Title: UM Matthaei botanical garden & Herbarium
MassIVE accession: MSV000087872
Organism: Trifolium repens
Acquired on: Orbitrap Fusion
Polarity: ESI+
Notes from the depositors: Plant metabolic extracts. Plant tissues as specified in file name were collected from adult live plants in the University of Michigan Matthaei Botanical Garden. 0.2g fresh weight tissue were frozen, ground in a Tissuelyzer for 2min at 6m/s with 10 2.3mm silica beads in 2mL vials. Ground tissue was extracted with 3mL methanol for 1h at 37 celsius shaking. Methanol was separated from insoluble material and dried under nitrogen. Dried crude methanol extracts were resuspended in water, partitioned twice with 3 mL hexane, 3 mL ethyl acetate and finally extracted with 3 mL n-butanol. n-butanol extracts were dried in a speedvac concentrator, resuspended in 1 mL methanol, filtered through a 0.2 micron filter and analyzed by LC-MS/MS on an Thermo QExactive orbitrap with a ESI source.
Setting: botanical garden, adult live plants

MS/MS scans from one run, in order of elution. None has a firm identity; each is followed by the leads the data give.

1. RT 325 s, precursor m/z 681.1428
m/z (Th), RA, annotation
267.0831, 3, 
329.0838, 7, C12H18NaO9+
375.0473, 17, C19H12NaO7+
393.0567, 2, 
619.1415, 75, C30H28NaO13+ (CH2O3 lost)
621.1183, 3, 
663.1296, 3, C31H28NaO15+ (H2O lost)
681.1422, 100, precursor
Result: Tentatively Rutarensin, COc1cc2cc(Oc3ccc4ccc(=O)oc4c3)c(=O)oc2cc1OC1OC(COC(=O)CC(C)(O)CC(=O)O)C(O)C(O)C1O or a related isomer (C31H30O16, [M+Na]+).
Ranked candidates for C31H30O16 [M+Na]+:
  Rutarensin, COc1cc2cc(Oc3ccc4ccc(=O)oc4c3)c(=O)oc2cc1OC1OC(COC(=O)CC(C)(O)CC(=O)O)C(O)C(O)C1O 61%
  other 39%

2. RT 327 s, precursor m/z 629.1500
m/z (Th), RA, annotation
83.0497, 5, C5H7O+
85.0289, 7, C4H5O2+
97.0288, 7, C5H5O2+
103.0393, 5, C4H7O3+
109.0286, 10, C6H5O2+
127.0391, 37, C6H7O3+
145.0497, 10, C6H9O4+
323.0548, 100, C18H11O6+
Result: Tentatively CC(O)(CC(=O)O)CC(=O)OCC1OC(Oc2ccc3cc(Oc4ccc5ccc(=O)oc5c4)c(=O)oc3c2)C(O)C(O)C1O or a related isomer (C30H28O15, [M+H]+).
Ranked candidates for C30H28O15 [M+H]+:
  CC(O)(CC(=O)O)CC(=O)OCC1OC(Oc2ccc3cc(Oc4ccc5ccc(=O)oc5c4)c(=O)oc3c2)C(O)C(O)C1O 56%
  other 44%

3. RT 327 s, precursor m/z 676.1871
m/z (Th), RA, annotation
70.9744, 4, 
127.0391, 13, C6H7O3+
145.0493, 8, C6H9O4+
163.9552, 5, 
195.1050, 5, 
353.0653, 100, C19H13O7+
496.2633, 6, 
514.2717, 10, 
Result: Tentatively Rutarensin, COc1cc2cc(Oc3ccc4ccc(=O)oc4c3)c(=O)oc2cc1OC1OC(COC(=O)CC(C)(O)CC(=O)O)C(O)C(O)C1O or a related isomer (C31H30O16, [M+NH4]+).
Ranked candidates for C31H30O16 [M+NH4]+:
  Rutarensin, COc1cc2cc(Oc3ccc4ccc(=O)oc4c3)c(=O)oc2cc1OC1OC(COC(=O)CC(C)(O)CC(=O)O)C(O)C(O)C1O 59%
  other 41%

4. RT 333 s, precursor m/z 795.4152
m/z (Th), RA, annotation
85.0289, 6, C4H5O2+
91.0394, 4, C3H7O3+
109.1014, 4, 
133.1013, 4, 
141.0182, 20, C6H5O4+
145.0494, 6, C6H9O4+
159.0289, 4, C6H7O5+
163.0598, 6, C6H11O5+
173.1321, 4, 
187.1476, 4, 
231.1376, 5, C15H19O2+
233.1540, 4, 
393.3143, 5, C28H41O+
403.2983, 7, C29H39O+
409.3111, 7, C28H41O2+
421.3089, 28, C29H41O2+
439.3205, 100, C29H43O3+
457.3301, 11, C29H45O4+
Result: Likely formula C41H62O15 ([M+H]+, ion C41H63O15+).
Ranked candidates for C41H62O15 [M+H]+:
  CC=C(C(=O)CC(C)C1=C(O)C(=O)C2C3CCC4CC(OC5OC(C(=O)O)C(O)C(O)C5OC5OC(CO)C(O)C(O)C5O)CCC4(C)C3CCC12C)C(C)C 14%
  other 86%

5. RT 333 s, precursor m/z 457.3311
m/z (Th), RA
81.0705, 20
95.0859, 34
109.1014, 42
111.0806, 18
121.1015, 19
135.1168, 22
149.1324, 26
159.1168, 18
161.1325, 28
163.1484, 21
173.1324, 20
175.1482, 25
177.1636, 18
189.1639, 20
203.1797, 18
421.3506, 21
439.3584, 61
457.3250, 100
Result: By mass alone: 173.1324 C13H17+, 163.1484 C12H19+, 161.1325 C12H17+, 159.1168 C12H15+, 149.1324 C11H17+, 135.1168 C10H15+, 121.1015 C9H13+, 111.0806 C7H11O+, 109.1014 C8H13+, 95.0859 C7H11+, 81.0705 C6H9+. No confident formula. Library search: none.

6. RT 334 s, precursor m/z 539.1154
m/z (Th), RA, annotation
291.0625, 100, C16H12NaO4+
453.1151, 17, C22H22NaO9+ (C3H2O3 lost)
495.1258, 98, C24H24NaO10+ (CO2 lost)
539.1157, 50, precursor
Result: Tentatively 6'-Malonyl Ononin, COc1ccc(-c2coc3cc(OC4OC(COC(=O)CC(=O)O)C(O)C(O)C4O)ccc3c2=O)cc1 or a related isomer (C25H24O12, [M+Na]+).
Ranked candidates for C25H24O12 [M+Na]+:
  6'-Malonyl Ononin, COc1ccc(-c2coc3cc(OC4OC(COC(=O)CC(=O)O)C(O)C(O)C4O)ccc3c2=O)cc1 64%
  other 36%

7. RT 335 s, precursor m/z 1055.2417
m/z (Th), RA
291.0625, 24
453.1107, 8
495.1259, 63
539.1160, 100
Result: The ion is C50H48NaO24+. Much of the strong signal is not assigned to this ion.

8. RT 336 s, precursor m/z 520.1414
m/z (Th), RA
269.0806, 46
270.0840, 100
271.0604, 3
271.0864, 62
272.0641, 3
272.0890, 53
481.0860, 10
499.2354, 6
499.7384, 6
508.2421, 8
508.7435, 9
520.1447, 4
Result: Candidate ion formulas, none certain: C19H26N3O14+ 0.09. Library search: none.

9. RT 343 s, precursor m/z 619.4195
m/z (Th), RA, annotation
71.0498, 29, C4H7O+
85.0289, 64, C4H5O2+
97.0651, 12, C6H9O+
129.0546, 27, C6H9O3+
135.1167, 11, C10H15+
149.1325, 11, C11H17+
175.1479, 11, C13H19+
189.1636, 15, C14H21+
207.1744, 13, C14H23O+
247.1690, 22, C16H23O2+
261.1847, 24, C17H25O2+
379.2982, 11, C27H39O+
397.3096, 17, C27H41O2+
419.3292, 14, 
425.3415, 16, C29H45O2+ (C7H14O6 lost)
437.3411, 79, C30H45O2+ (C6H14O6 lost)
455.3514, 100, C30H47O3+ (C6H12O5 lost)
473.3623, 38, C30H49O4+ (C6H10O4 lost)
Result: Likely formula C36H58O8 ([M+H]+, ion C36H59O8+).
Ranked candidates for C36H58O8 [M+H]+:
  Prosaikogenin G, CC1OC(OC2CCC3(C)C(CCC4(C)C3C=CC35OCC6(CCC(C)(C)CC63)C(O)CC45C)C2(C)CO)C(O)C(O)C1O 7%
  CC1OC(OC2CC(C)(C)CC3C4=CCC5C6(C)CCC(O)C(C)(CO)C6CCC5(C)C4(C)C(=O)CC23C)C(O)C(O)C1O 4%
  CC1OC(OC2CCC3(C)C(CCC4(C)C3CC=C3C5CC(C)(C)CCC5(C(=O)O)CCC34C)C2(C)CO)C(O)C(O)C1O 3%
  CC1OC(OC2CC3(C)C(=C4CC(C)(C)CCC42CO)C=CC2C4(C)CCC(O)C(C)(CO)C4CCC23C)C(O)C(O)C1O 3%
  other 83%

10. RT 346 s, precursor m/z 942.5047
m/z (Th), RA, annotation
71.0498, 15, C4H7O+
83.0496, 11, C5H7O+
85.0289, 54, C4H5O2+
97.0289, 20, C5H5O2+
111.0443, 16, C6H7O2+
115.0392, 18, C5H7O3+
129.0547, 29, C6H9O3+
141.0182, 14, C6H5O4+
147.0655, 16, C6H11O4+
159.0291, 8, C6H7O5+
225.0758, 16, C11H13O5+
279.1070, 13, C11H19O8+
409.3097, 17, C28H41O2+
417.3136, 7, C30H41O+
425.3388, 7, 
435.3255, 57, C30H43O2+
453.3353, 100, C30H45O3+
471.3465, 79, C30H47O4+
Result: Tentative composition C47H76NO18+. This ion alone may not settle the call.

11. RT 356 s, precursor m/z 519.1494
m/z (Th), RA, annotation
85.0289, 6, C4H5O2+
123.0442, 30, C7H7O2+
127.0391, 6, C6H7O3+
137.0596, 100, C8H9O2+
147.0440, 3, 
161.0596, 17, C10H9O2+
165.0546, 5, C9H9O3+
271.0962, 84, C16H15O4+
295.0961, 5, C18H15O4+
313.1067, 4, C18H17O5+
379.1174, 4, 
Result: Tentatively 6'-Malonyl-3-Glu Medicarpin (NMR), COc1ccc2c(c1)OC1c3ccc(OC4OC(COC(=O)CC(=O)O)C(O)C(O)C4O)cc3OCC21 or a related isomer (C25H26O12, [M+H]+).
Ranked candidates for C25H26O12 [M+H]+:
  6'-Malonyl-3-Glu Medicarpin (NMR), COc1ccc2c(c1)OC1c3ccc(OC4OC(COC(=O)CC(=O)O)C(O)C(O)C4O)cc3OCC21 61%
  COc1ccc2c(c1)OCC1c3ccc(OC4OC(COC(=O)CC(=O)O)C(O)C(O)C4O)cc3OC21 (in silico) 6%
  other 33%

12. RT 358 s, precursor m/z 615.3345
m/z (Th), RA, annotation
95.0861, 5, C7H11+
109.1014, 5, C8H13+
175.1483, 5, C13H19+
177.1638, 4, C13H21+
189.1637, 6, C14H21+
203.1791, 5, C15H23+
215.1792, 5, C16H23+
217.1945, 4, C16H25+
229.1942, 5, C17H25+
367.2815, 6, C20H40NaO4+
421.3465, 13, 
439.3568, 7, 
511.3258, 5, 
529.3333, 5, C26H50NaO9+ (C3H2O3 lost)
553.3356, 18, C28H50NaO9+ (CH2O3 lost)
571.3448, 38, C28H52NaO10+ (CO2 lost)
597.3206, 30, 
615.3333, 100, precursor
Result: Likely formula C29H52O12 ([M+Na]+, ion C29H52NaO12+). A better scan would help confirm this.

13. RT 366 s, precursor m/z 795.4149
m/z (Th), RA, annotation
97.0288, 19, C5H5O2+
109.1016, 11, C8H13+
141.0182, 39, C6H5O4+
149.1325, 16, C11H17+
159.0289, 11, C6H7O5+
175.1478, 12, C13H19+
177.1636, 12, C13H21+
189.1636, 15, C14H21+
201.1635, 11, C15H21+
203.1794, 13, C15H23+
215.1794, 13, C16H23+
275.1638, 26, C17H23O3+
289.1796, 12, C18H25O3+
411.2880, 21, C27H39O3+
433.3084, 16, C30H41O2+
439.3199, 27, C29H43O3+
451.3203, 97, C30H43O3+
469.3310, 100, C30H45O4+
Result: Likely formula C41H62O15 ([M+H]+, ion C41H63O15+).
Ranked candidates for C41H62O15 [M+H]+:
  Cloversaponin V, CC1(C(=O)O)CC(=O)C2(C)CCC3(C)C(=CCC4C5(C)CCC(OC6OC(C(=O)O)C(O)C(O)C6OC6OCC(O)C(O)C6O)C(C)(CO)C5CCC43C)C2C1 19%
  other 81%

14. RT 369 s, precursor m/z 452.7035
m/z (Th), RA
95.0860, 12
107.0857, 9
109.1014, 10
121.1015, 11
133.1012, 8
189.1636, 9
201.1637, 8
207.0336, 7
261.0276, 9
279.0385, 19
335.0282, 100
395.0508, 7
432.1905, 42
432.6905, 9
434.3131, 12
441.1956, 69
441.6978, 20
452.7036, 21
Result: By mass alone: 133.1012 C10H13+, 121.1015 C9H13+, 109.1014 C8H13+, 107.0857 C8H11+, 95.0860 C7H11+. No confident formula. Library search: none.

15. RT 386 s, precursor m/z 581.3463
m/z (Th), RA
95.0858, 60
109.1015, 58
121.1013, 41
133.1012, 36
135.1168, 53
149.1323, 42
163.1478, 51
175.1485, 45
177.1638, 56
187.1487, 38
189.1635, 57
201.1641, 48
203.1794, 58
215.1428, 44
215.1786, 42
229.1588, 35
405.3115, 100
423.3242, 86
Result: By mass alone: 163.1478 C12H19+, 149.1323 C11H17+, 135.1168 C10H15+, 133.1012 C10H13+, 121.1013 C9H13+, 109.1015 C8H13+, 95.0858 C7H11+. Candidate ion formulas, none certain: C28H54O10P+ 0.48. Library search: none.

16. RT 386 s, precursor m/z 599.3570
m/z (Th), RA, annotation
95.0859, 31, C7H11+
109.1015, 36, C8H13+
121.1013, 21, C9H13+
133.1014, 21, C10H13+
135.1169, 17, C10H15+
149.1322, 23, C11H17+
161.1329, 21, C12H17+
175.1472, 19, 
177.1636, 20, C13H21+
189.1636, 31, C14H21+
201.1640, 30, C15H21+
203.1794, 27, C15H23+
215.1431, 19, C15H19O+
215.1796, 17, C16H23+
405.3079, 36, 
405.3544, 18, 
423.3228, 100, 
599.3657, 33, precursor
Result: Tentative composition C35H51O8+.

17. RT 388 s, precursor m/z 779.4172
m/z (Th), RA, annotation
85.0289, 4, C4H5O2+
109.1014, 6, C8H13+
127.0390, 3, 
141.0183, 18, C6H5O4+
145.0496, 4, 
159.0290, 6, C6H7O5+
203.1793, 3, 
215.1436, 5, C15H19O+
215.1799, 4, 
229.1581, 4, C16H21O+
393.3165, 4, 
405.3157, 15, C29H41O+
423.3245, 100, 
435.3248, 10, 
441.3359, 9, 
453.3365, 19, 
471.3473, 7, 
747.4534, 4, 
Result: Likely formula C39H64O14 ([M+Na]+, ion C39H64NaO14+). This ion alone may not settle the call.

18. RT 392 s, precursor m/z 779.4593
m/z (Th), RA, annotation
83.0496, 8, C5H7O+
85.0289, 26, C4H5O2+
111.0444, 16, C6H7O2+
129.0545, 15, C6H9O3+
141.0182, 19, C6H5O4+
149.1317, 6, 
159.0288, 11, C6H7O5+
177.1636, 11, C13H21+
189.1633, 6, C14H21+
245.1902, 9, C17H25O+
273.2206, 8, C19H29O+
285.2220, 6, C20H29O+
305.0877, 9, C12H17O9+
381.3152, 15, C27H41O+
403.3372, 6, C30H43+
421.3459, 55, C30H45O+
439.3564, 100, C30H47O2+
439.4120, 8, 
Result: Likely formula C42H66O13 ([M+H]+, ion C42H67O13+).

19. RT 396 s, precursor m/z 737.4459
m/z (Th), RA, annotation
95.0861, 8, C7H11+
109.1015, 11, C8H13+
141.0182, 36, C6H5O4+
161.1322, 7, C12H17+
177.1640, 13, C13H21+
189.1636, 13, C14H21+
191.1792, 7, C14H23+
201.1640, 16, C15H21+
203.1797, 13, C15H23+
215.1801, 9, C16H23+
217.1949, 14, C16H25+
229.1958, 7, C17H25+
243.2105, 7, C18H27+
257.2260, 7, C19H29+
365.3201, 9, C27H41+
405.3517, 29, C30H45+
423.3618, 100, C30H47O+
581.3878, 7, C29H57O11+ (C11H8O lost)
Result: Likely formula C40H64O12 ([M+H]+, ion C40H65O12+).

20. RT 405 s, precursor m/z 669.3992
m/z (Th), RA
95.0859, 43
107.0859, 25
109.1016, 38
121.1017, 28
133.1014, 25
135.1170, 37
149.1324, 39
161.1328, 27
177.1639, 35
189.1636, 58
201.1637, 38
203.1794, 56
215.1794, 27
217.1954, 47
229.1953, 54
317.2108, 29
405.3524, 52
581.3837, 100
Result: Candidate ion formulas, none certain: C39H57O9+ 0.67; C32H62O12P+ 0.10. If right, neutral C39H56O9, [M+H]+. If C39H57O9+: peaks explained: 581.3837 C36H53O6+, 405.3524 C30H45+, 317.2108 C20H29O3+, 229.1953 C17H25+, 217.1954 C16H25+, 215.1794 C16H23+, 203.1794 C15H23+, 201.1637 C15H21+, 189.1636 C14H21+, 177.1639 C13H21+, 161.1328 C12H17+, 149.1324 C11H17+, 135.1170 C10H15+, 133.1014 C10H13+, 121.1017 C9H13+, 109.1016 C8H13+, 107.0859 C8H11+, 95.0859 C7H11+. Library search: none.

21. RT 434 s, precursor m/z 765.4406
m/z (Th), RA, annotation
95.0859, 11, C7H11+
97.0288, 11, C5H5O2+
109.1013, 9, C8H13+
141.0182, 32, C6H5O4+
149.1324, 12, C11H17+
159.0287, 9, C6H7O5+
177.1637, 11, C13H21+
201.1635, 10, C15H21+
203.1794, 10, C15H23+
207.1747, 9, C14H23O+
215.1796, 9, C16H23+
219.1744, 19, C15H23O+
245.1899, 33, C17H25O+
273.2209, 10, C19H29O+
381.3140, 12, C27H41O+
409.3459, 10, C29H45O+
421.3463, 56, C30H45O+
439.3569, 100, C30H47O2+
Result: Tentatively CC1(C)CC(=O)C2(C)CCC3(C)C(=CCC4C5(C)CCC(OC6OC(C(=O)O)C(O)C(O)C6OC6OCC(O)C(O)C6O)C(C)(CO)C5CCC43C)C2C1 or a related isomer (C41H64O13, [M+H]+). Likely class: Prenol lipids.

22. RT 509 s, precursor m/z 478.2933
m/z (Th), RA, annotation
86.0969, 11, C5H12N+
306.2789, 100, C20H36NO+ (C3H9O6P lost)
335.0049, 4, 
419.2555, 7, C21H40O6P+ (C2H5NO lost)
Result: Tentatively GP-NAE 18:2, CCCCCC=CCC=CCCCCCCCC(=O)NCCOP(=O)(O)OCC(O)CO or a related isomer (C23H44NO7P, [M+H]+).
Ranked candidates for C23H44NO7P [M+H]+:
  GP-NAE 18:2, CCCCCC=CCC=CCCCCCCCC(=O)NCCOP(=O)(O)OCC(O)CO 60%
  other 40%
